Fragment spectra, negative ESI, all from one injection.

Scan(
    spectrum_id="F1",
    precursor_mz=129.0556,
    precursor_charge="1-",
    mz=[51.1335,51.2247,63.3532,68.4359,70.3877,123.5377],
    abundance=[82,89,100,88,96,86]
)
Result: Composition C6H9O3-; not identified further. This scan alone may not settle the call. Some main peaks are unassigned, so the spectrum may be mixed. Eluted at 19.2 min. Collision energy 35.

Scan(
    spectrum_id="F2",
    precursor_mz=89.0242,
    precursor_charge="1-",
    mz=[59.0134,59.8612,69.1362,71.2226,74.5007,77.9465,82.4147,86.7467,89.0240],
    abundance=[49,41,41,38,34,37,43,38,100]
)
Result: Composition C3H5O3-; not identified further. May be an in-source fragment. Some main peaks are unassigned, so the spectrum may be mixed. Eluted at 19.2 min. Collision energy 35.

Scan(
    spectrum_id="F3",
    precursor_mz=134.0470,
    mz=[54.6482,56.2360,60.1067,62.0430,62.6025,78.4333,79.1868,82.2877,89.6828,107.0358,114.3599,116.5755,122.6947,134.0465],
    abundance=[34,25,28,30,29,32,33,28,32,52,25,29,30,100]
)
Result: Composition C5H4N5-; not identified further. This scan alone may not settle the call. Some main peaks are unassigned, so the spectrum may be mixed. Eluted at 19.2 min. Collision energy 35.

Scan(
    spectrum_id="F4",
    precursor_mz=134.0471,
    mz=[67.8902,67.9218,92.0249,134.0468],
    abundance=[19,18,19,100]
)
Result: Composition C5H4N5-; not identified further. This scan alone may not settle the call. Eluted at 19.2 min. Collision energy 35.

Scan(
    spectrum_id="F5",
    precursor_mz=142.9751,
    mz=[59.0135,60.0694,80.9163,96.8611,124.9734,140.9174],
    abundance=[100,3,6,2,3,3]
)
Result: Tentative composition C2H4ClO5-. This ion alone may not settle the call. Estimated probability 0.54. The spectrum may be mixed. Eluted at 19.2 min. Collision energy 35.

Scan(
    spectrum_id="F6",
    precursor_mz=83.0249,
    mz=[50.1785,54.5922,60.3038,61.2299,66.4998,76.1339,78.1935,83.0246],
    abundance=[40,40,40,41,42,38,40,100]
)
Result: Tentative composition C3H3N2O-. This scan alone may not settle the call. Some main peaks are unassigned, so the spectrum may be mixed. Eluted at 19.2 min. Collision energy 35.

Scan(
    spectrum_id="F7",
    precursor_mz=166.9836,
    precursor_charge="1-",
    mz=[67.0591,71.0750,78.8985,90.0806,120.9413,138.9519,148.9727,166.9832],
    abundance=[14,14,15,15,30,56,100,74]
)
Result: Reads as inorganic or metal-containing ion. This scan alone may not settle the call. Estimated probability 0.78. Eluted at 19.2 min. Collision energy 35.

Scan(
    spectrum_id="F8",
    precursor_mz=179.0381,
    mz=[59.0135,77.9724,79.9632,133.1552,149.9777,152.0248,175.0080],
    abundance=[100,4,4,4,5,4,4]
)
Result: Likely formula C6H12O4S ([M-H]-, ion C6H11O4S-). This scan alone may not settle the call. Estimated probability 0.81. Eluted at 19.2 min. Collision energy 35.
Peak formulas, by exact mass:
59.0135: C2H3O2-

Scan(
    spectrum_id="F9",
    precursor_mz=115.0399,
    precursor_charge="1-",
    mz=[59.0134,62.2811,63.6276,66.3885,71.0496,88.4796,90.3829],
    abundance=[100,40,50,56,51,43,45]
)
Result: Composition C5H7O3-; not identified further. Some main peaks are unassigned, so the spectrum may be mixed. Eluted at 19.2 min. Collision energy 35.

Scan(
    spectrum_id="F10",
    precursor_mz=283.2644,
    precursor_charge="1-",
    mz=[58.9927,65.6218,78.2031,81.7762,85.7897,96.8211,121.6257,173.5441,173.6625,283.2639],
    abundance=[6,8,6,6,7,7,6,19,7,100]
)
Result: Tentative composition C18H35O2-. This scan alone may not settle the call. Eluted at 19.2 min. Collision energy 35.

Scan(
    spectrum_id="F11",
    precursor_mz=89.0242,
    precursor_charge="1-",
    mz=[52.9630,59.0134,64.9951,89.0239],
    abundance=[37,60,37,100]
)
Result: Composition C3H5O3-; not identified further. May be an in-source fragment. Eluted at 19.2 min. Collision energy 35.

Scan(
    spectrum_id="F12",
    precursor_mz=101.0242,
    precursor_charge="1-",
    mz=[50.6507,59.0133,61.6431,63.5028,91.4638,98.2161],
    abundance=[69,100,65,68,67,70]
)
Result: Composition C4H5O3-; not identified further. This scan alone may not settle the call. Some main peaks are unassigned, so the spectrum may be mixed. Eluted at 19.2 min. Collision energy 35.

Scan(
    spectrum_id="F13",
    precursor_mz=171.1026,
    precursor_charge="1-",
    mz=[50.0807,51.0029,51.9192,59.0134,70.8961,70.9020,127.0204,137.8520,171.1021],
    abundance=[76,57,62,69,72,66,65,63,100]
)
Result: Tentative composition C9H15O3-. This scan alone may not settle the call. Some main peaks are unassigned, so the spectrum may be mixed. Eluted at 19.2 min. Collision energy 35.

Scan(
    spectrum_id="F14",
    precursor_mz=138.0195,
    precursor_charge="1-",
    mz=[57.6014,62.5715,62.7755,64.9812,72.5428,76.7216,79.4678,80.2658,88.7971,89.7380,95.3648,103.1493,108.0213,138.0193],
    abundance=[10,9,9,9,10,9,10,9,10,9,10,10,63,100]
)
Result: Composition C6H4NO3-; not identified further. This scan alone may not settle the call. Eluted at 19.2 min. Collision energy 35.

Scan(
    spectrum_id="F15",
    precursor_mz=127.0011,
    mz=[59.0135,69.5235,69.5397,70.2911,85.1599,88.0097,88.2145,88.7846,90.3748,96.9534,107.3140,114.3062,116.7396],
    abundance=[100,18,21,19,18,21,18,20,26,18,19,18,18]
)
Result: Tentative composition C3H4NaO4-. This ion alone may not settle the call. Some main peaks are unassigned, so the spectrum may be mixed. Eluted at 19.2 min. Collision energy 35.

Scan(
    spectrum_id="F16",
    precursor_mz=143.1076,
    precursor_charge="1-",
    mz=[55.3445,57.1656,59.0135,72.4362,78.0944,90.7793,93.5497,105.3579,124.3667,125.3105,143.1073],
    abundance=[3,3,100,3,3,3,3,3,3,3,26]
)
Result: Likely formula C8H16O2 ([M-H]-, ion C8H15O2-). This scan alone may not settle the call. Estimated probability 0.79. Eluted at 19.2 min. Collision energy 35.
Possible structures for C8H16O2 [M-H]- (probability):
Hexyl acetate, CCCCCCOC(C)=O 22%
none of these 78%
Peak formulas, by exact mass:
59.0135: C2H3O2- loss of C6H12
143.1073: C8H15O2- (precursor)

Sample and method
Source: Vibrio cholerae
MS platform: Thermo Fusion Orbitrap
Method: hilic neg
Material: bacterial cells
Genotype: wild type
Strain: N16961 background
This injection: sample source: Bacterial origin
Title: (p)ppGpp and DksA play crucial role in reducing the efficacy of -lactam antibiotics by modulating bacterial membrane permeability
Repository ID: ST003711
